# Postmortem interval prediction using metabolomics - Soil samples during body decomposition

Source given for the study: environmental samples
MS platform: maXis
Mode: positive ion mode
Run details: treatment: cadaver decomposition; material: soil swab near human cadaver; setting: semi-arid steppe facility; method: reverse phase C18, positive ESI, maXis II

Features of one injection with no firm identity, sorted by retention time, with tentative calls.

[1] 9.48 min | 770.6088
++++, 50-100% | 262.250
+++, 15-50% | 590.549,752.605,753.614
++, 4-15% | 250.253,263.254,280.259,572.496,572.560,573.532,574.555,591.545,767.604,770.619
Composition C44H84NO9+; not identified further.

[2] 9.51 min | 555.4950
++++, 50-100% | 281.243,299.255 [C18H35O3+]
+++, 15-50% | 245.226 [C18H29+],263.238 [C18H31O+],282.248,300.249,537.488 [C34H65O4+],538.488
++, 4-15% | 95.085 [C7H11+],125.125,225.182 [C14H25O2+],227.199 [C14H27O2+],281.197,552.464
Best ion formula, uncertain: C34H67O5+.

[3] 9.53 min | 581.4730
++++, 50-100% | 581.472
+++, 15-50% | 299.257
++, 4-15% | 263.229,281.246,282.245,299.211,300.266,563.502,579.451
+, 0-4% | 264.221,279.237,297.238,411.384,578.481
Unassigned.

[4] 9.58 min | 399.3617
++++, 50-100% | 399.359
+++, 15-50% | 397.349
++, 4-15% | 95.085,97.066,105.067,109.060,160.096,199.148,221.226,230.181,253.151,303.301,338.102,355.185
Best ion formula, uncertain: C28H47O+.

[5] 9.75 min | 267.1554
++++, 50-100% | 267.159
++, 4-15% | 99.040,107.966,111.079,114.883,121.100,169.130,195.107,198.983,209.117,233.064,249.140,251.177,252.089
Best ion formula, uncertain: C15H23O4+. This scan alone may not settle the call.

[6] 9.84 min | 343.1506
++++, 50-100% | 163.075 [C10H11O2+]
+++, 15-50% | 105.035 [C7H5O+],341.263
++, 4-15% | 101.059 [C5H9O2+],164.078,206.959
+, 0-4% | 323.309,343.149
[M+H]+ of C20H22O5; best candidate, uncertain: Di(propylene glycol) dibenzoate, CC(COCC(C)OC(=O)c1ccccc1)OC(=O)c1ccccc1. Likely class: Benzene and substituted derivatives.
Ranked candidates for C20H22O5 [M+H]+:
- Di(propylene glycol) dibenzoate, CC(COCC(C)OC(=O)c1ccccc1)OC(=O)c1ccccc1, p=0.60
- 2-(2-benzoyloxypropoxy)propyl benzoate, CC(COC(=O)c1ccccc1)OCC(C)OC(=O)c1ccccc1, p=0.11
- 3-(3-benzoyloxypropoxy)propyl benzoate, O=C(OCCCOCCCOC(=O)c1ccccc1)c1ccccc1, p=0.10
- 2-(1-benzoyloxypropan-2-yloxy)propyl benzoate, CC(COC(=O)c1ccccc1)OC(C)COC(=O)c1ccccc1, p=0.09
- something else, p=0.10

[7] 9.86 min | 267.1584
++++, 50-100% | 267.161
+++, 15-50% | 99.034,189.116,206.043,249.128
Best ion formula, uncertain: C15H23O4+. This scan alone may not settle the call.

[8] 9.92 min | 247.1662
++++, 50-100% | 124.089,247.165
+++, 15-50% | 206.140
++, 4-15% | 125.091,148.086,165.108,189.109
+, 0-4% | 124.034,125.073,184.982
Best ion formula, uncertain: C12H19N6+. This scan alone may not settle the call. Much of the strong signal is not assigned to this ion.

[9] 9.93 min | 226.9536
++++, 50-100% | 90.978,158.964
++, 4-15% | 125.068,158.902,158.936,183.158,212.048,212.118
Likely salt cluster ion: C3H3O6Na4+. This scan alone may not settle the call.

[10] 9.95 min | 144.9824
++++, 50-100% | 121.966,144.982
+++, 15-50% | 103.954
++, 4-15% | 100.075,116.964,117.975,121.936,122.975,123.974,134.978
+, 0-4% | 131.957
Best ion formula, uncertain: C5H2N2NaS+. This scan alone may not settle the call.

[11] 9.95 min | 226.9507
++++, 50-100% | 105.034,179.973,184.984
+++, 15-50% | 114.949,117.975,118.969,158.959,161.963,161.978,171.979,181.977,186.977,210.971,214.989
Likely inorganic or metal-containing ion. This scan alone may not settle the call.

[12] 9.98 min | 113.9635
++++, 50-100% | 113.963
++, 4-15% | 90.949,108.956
Likely iron adduct ion: FeC2H4NO+. This scan alone may not settle the call.
